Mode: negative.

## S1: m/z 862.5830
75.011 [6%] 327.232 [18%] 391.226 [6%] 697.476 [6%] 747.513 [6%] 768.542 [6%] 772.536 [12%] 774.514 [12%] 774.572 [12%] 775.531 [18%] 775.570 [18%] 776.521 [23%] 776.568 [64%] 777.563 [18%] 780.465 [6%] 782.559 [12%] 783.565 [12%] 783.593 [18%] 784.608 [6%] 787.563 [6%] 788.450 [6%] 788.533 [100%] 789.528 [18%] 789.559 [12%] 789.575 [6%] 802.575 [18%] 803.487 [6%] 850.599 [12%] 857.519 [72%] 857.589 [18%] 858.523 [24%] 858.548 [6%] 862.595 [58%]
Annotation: Tentative composition C45H85NO12P-. This ion alone may not settle the call. RT = 139 s

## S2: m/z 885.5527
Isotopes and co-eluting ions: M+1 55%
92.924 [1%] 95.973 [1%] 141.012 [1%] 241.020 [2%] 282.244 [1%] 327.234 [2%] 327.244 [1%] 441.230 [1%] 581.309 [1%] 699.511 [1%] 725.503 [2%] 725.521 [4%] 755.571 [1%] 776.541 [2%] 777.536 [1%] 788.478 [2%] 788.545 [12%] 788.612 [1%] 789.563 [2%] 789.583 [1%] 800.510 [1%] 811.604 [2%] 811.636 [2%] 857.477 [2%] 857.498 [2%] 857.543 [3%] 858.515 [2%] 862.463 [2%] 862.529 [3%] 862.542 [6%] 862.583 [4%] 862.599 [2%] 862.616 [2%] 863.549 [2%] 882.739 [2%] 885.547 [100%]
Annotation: Tentative composition C47H82O13P-. This scan alone may not settle the call. RT = 139 s

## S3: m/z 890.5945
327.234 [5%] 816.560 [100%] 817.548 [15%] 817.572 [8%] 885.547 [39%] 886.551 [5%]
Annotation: Composition C50H85NO10P-; not identified further. RT = 139 s

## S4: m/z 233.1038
59.013 [100%][C2H3O2-] 59.019 [25%] 77.038 [25%][C6H5-] 97.038 [25%] 125.035 [50%][C5H5N2O2-] 145.035 [50%] 151.039 [25%] 153.066 [50%][C7H9N2O2- (loss of C4H4N2)] 153.074 [25%] 163.112 [25%]
Annotation: [M-H]- of C11H14N4O2; best candidate, uncertain: Cyclo(his-pro), O=C1C(Cc2cnc[nH]2)N=C(O)C2CCCN12. This scan alone may not settle the call. (p = 0.61) The spectrum may be mixed. RT = 139 s.
Structure candidates for C11H14N4O2 [M-H]-, most likely first: Cyclo(his-pro), O=C1C(Cc2cnc[nH]2)N=C(O)C2CCCN12, p=0.61; none of these, p=0.39

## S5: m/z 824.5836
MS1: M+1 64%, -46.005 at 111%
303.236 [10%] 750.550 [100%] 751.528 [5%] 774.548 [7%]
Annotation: Composition C46H83NO9P-; not identified further. This scan alone may not settle the call. RT = 139 s

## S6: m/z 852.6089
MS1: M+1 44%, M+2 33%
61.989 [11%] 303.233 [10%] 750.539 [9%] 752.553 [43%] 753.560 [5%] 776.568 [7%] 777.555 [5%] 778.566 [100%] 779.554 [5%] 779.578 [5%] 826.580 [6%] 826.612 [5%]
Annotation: Tentative composition C48H87NO9P-. Much of the strong signal is not assigned to this ion. RT = 139 s

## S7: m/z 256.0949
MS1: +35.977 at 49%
61.987 [5%] 74.026 [9%][C2H4NO2-] 79.955 [5%] 124.050 [100%]
Annotation: Likely formula C10H15N3O5 ([M-H]-, ion C10H14N3O5-). This scan alone may not settle the call. (p = 0.70). RT = 140 s

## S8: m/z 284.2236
74.025 [100%][C2H4NO2-] 124.052 [40%] 240.233 [20%][C15H30NO- (loss of CO2)] 256.230 [20%]
Annotation: [M-H]- of C16H31NO3; a weak lead is Gly-C14:0, CCCCCCCCCCCCCC(=O)NCC(=O)O or something close to it. Likely class: Carboxylic acids and derivatives. (p = 0.68). RT = 140 s.
Structure candidates for C16H31NO3 [M-H]-, most likely first: Gly-C14:0, CCCCCCCCCCCCCC(=O)NCC(=O)O, p=0.68; none of these, p=0.32

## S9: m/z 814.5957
255.237 [14%] 281.251 [37%] 740.521 [17%][C41H75NO8P- (loss of C4H10O)] 740.563 [19%] 744.549 [100%][C41H79NO8P- (loss of C4H6O)]
Annotation: A weak lead: PC O-36:3, C44H84NO7P, [M+HCOO]-. (p = 0.51). RT = 140 s

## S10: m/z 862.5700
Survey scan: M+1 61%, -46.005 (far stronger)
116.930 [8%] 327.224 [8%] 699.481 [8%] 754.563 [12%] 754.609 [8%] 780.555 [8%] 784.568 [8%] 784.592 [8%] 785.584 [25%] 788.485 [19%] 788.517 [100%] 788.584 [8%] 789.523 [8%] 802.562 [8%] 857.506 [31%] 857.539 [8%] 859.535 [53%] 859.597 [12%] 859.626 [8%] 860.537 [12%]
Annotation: Tentative composition C46H86ClNO9P-. This ion alone may not settle the call. RT = 140 s

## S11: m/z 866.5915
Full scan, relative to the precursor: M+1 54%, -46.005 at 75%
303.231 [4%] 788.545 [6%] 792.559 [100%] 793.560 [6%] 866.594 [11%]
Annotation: Composition C46H86NNaO10P-; not identified further. This ion alone may not settle the call. RT = 140 s

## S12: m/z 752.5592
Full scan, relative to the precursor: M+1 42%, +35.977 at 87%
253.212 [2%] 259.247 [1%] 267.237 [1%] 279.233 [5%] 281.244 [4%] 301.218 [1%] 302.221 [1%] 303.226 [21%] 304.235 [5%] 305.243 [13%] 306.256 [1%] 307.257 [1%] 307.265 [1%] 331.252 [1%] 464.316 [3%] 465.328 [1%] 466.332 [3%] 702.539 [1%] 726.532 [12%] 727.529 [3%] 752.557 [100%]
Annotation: Likely formula C43H80NO7P ([M-H]-, ion C43H79NO7P-). RT = 140 s

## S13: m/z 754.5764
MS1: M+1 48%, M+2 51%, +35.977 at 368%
267.230 [2%] 279.233 [11%][C18H31O2-] 281.249 [46%][C18H33O2-] 282.249 [3%] 291.228 [2%] 293.246 [2%][C19H33O2-] 303.226 [11%] 304.213 [2%] 304.228 [4%] 305.248 [11%][C20H33O2-] 306.241 [2%] 307.260 [4%] 465.319 [2%] 466.314 [2%] 472.314 [2%] 490.328 [3%][C25H49NO6P-] 673.483 [2%] 702.539 [2%][C39H77NO7P- (loss of C4H4)] 704.552 [2%] 726.509 [2%] 726.517 [3%] 726.532 [5%] 752.234 [2%] 752.569 [44%] 754.575 [100%][precursor]
Annotation: Likely the lipid PE O-38:3 (C43H82NO7P, [M-H]-). (p = 0.75). RT = 140 s

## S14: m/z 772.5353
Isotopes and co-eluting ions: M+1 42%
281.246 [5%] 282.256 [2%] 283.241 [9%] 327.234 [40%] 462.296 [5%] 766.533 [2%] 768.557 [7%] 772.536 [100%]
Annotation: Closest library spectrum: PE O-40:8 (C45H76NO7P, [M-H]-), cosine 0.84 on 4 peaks; too weak to name it. RT = 141 s

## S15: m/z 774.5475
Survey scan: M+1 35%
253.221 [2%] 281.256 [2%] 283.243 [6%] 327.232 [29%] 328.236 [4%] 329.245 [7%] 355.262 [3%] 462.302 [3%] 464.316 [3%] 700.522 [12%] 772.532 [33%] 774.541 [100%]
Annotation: Composition C45H77NO7P-; not identified further. RT = 141 s

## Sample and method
Organism or sample type: Homo sapiens
Mass spectrometer: ABI Sciex 6600 TripleTOF
Material: Cultured cells
Strain: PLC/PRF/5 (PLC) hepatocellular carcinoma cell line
Genotype: wild type
Sample: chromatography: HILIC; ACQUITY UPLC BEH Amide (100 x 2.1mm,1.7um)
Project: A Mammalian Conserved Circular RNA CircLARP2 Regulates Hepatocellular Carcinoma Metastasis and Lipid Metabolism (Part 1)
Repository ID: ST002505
